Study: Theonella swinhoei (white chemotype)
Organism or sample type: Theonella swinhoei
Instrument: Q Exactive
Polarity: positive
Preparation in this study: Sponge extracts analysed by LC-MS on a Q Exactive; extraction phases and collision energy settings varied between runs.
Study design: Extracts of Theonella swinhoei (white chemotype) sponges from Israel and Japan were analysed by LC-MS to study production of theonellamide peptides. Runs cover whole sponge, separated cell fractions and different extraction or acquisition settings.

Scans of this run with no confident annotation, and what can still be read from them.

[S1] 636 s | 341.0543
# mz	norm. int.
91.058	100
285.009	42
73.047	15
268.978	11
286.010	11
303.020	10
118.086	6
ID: Formula candidates: C12H13N4O6S+, score 0.10. Fragments with one fitting formula: 118.086 C5H12NO2+.

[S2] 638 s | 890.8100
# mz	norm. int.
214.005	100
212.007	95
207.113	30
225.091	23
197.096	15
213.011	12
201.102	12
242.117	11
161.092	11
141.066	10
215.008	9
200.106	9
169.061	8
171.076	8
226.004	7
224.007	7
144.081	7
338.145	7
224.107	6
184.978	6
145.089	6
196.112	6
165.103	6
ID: Fragments with one fitting formula: 171.076 C7H11N2O3+, 165.103 C9H13N2O+, 144.081 C10H10N+, 141.066 C6H9N2O2+.

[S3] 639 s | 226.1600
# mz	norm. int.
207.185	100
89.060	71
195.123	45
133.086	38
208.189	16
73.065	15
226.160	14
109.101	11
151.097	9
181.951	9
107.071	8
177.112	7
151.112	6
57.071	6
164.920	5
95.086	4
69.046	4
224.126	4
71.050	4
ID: Unknown.

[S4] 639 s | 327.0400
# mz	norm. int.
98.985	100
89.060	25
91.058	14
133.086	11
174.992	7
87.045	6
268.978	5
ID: Fragments with one fitting formula: 133.086 C6H13O3+, 89.060 C4H9O2+, 87.045 C4H7O2+.

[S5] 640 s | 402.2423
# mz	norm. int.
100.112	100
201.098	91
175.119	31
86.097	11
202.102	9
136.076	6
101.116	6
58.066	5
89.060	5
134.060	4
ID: Fragments with one fitting formula: 100.112 C6H14N+, 86.097 C5H12N+.

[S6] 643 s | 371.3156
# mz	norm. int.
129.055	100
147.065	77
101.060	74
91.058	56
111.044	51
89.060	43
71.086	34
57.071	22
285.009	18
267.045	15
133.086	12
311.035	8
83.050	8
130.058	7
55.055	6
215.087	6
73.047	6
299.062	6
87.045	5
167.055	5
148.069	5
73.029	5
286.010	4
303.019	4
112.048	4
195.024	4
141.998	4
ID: Likely Di(2-ethylhexyl) adipate, CCCCC(CC)COC(=O)CCCCC(=O)OCC(CC)CCCC or a close isomer (C22H42O4, [M+H]+).
Assigned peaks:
- 55.055 C4H7+
- 57.071 C4H9+
- 71.086 C5H11+
- 73.029 C3H5O2+
- 83.050 C5H7O+
- 87.045 C4H7O2+
- 101.060 C5H9O2+
- 111.044 C6H7O2+
- 129.055 C6H9O3+
- 147.065 C6H11O4+
Chance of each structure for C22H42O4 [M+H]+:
- Di(2-ethylhexyl) adipate, CCCCC(CC)COC(=O)CCCCC(=O)OCC(CC)CCCC: 30%
- Dioctyl adipate, CCCCCCCCOC(=O)CCCCC(=O)OCCCCCCCC: 7%
- not listed: 63%

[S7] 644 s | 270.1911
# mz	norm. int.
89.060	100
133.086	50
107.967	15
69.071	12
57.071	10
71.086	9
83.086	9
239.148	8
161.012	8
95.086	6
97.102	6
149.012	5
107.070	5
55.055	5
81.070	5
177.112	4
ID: Tentatively 2,5,8,11,14-Pentaoxahexadecan-16-ol, COCCOCCOCCOCCOCCO or a related isomer (C11H24O6, [M+NH4]+).
Assigned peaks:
- 55.055 C4H7+
- 57.071 C4H9+
- 69.071 C5H9+
- 71.086 C5H11+
- 81.070 C6H9+
- 83.086 C6H11+
- 89.060 C4H9O2+
- 95.086 C7H11+
- 97.102 C7H13+
- 107.070 C4H11O3+
- 133.086 C6H13O3+
- 177.112 C8H17O4+ (C3H11NO2 lost)
Chance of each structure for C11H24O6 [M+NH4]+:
- 2,5,8,11,14-Pentaoxahexadecan-16-ol, COCCOCCOCCOCCOCCO: 30%
- not listed: 70%

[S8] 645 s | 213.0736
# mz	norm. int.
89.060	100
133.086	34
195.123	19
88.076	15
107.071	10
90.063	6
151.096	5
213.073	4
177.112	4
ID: Fragments with one fitting formula: 133.086 C6H13O3+, 107.071 C4H11O3+, 89.060 C4H9O2+.

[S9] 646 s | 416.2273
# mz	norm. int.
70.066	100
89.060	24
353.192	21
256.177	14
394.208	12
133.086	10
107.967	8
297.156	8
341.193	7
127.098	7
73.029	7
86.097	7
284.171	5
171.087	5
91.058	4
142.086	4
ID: Ion formula probably C20H34NO8+. The call may need more than this one scan.
Assigned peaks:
- 70.066 C4H8N+
- 73.029 C3H5O2+
- 86.097 C5H12N+
- 89.060 C4H9O2+
- 133.086 C6H13O3+
- 142.086 C7H12NO2+
- 284.171 C11H26NO7+
- 297.156 C12H25O8+

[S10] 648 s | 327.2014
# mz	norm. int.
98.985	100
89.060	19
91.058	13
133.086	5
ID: Ion formula probably C14H31O8+. Another ion of the same compound would help confirm this. Much of the strong signal is not assigned to this ion.

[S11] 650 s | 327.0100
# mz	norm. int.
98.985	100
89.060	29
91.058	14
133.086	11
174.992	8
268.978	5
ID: Fragments with one fitting formula: 89.060 C4H9O2+.

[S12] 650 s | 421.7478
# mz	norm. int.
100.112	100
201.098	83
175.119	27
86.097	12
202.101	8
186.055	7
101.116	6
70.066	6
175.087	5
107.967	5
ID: Fragments with one fitting formula: 100.112 C6H14N+, 86.097 C5H12N+, 70.066 C4H8N+.

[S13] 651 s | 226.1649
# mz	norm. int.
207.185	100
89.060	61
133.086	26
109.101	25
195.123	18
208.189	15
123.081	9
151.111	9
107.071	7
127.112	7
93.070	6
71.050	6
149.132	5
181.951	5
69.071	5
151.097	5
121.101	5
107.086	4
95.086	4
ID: C9H24NO5+; most likely C9H20O5 as [M+NH4]+. No structure assigned.
Assigned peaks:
- 69.071 C5H9+
- 71.050 C4H7O+
- 89.060 C4H9O2+
- 93.070 C7H9+
- 95.086 C7H11+
- 107.071 C4H11O3+
- 107.086 C8H11+
- 109.101 C8H13+
- 123.081 C8H11O+
- 127.112 C8H15O+ (CH9NO4 lost)
- 133.086 C6H13O3+ (C3H11NO2 lost)
- 151.097 C6H15O4+ (C3H9NO lost)
- 195.123 C8H19O5+ (CH5N lost)
Chance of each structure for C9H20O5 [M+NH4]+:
- COCCOCCOCCOCCO: 37%
- not listed: 63%

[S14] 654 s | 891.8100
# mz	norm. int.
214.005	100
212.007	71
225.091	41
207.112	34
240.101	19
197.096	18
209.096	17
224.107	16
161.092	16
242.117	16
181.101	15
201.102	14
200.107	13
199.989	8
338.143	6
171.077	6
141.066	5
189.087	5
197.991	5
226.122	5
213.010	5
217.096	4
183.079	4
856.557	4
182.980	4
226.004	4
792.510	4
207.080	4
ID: Fragments with one fitting formula: 171.077 C7H11N2O3+, 141.066 C6H9N2O2+.

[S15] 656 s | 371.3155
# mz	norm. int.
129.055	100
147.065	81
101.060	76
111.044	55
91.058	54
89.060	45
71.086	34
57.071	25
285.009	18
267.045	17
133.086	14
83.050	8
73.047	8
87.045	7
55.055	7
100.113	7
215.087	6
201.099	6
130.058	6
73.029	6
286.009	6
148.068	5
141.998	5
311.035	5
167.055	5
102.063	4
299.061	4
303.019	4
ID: Likely Di(2-ethylhexyl) adipate, CCCCC(CC)COC(=O)CCCCC(=O)OCC(CC)CCCC (C22H42O4, [M+H]+). Class: Fatty Acyls.
Assigned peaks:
- 55.055 C4H7+
- 57.071 C4H9+ (*CCCC)
- 71.086 C5H11+
- 73.029 C3H5O2+
- 83.050 C5H7O+
- 87.045 C4H7O2+
- 101.060 C5H9O2+
- 111.044 C6H7O2+
- 129.055 C6H9O3+
- 147.065 C6H11O4+
Chance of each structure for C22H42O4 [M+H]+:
- Di(2-ethylhexyl) adipate, CCCCC(CC)COC(=O)CCCCC(=O)OCC(CC)CCCC: 84%
- not listed: 16%

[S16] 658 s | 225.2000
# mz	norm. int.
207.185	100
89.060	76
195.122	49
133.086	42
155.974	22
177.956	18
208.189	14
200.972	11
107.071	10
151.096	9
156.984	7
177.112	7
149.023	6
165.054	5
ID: Not annotated.
